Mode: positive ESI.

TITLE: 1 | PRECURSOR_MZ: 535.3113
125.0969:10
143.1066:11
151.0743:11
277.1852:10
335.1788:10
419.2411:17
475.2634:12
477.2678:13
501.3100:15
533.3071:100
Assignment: Fragments with one fitting formula: 143.1066 C8H15O2+. Elutes at 270 s.

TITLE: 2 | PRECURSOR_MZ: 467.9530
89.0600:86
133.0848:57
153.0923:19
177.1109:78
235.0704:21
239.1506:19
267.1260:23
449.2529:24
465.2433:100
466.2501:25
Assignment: Fragments with one fitting formula: 89.0600 C4H9O2+. Often a marker: 89.0600 (polyethylene glycol unit); isomers are possible. Elutes at 217 s.

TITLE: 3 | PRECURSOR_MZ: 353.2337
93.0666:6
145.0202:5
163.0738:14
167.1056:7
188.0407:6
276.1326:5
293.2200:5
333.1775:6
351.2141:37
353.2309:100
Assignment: Ion formula probably C20H33O5+. A better scan would help confirm this. Elutes at 243 s.

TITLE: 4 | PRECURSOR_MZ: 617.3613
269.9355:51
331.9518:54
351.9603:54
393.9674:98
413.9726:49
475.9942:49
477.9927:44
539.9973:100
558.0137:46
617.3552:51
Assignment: No annotation. Elutes at 280 s.

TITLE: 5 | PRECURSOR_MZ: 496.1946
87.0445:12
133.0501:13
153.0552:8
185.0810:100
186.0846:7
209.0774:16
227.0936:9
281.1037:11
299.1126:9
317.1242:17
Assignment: Fragments with one fitting formula: 153.0552 C8H9O3+, 87.0445 C4H7O2+. Elutes at 118 s.
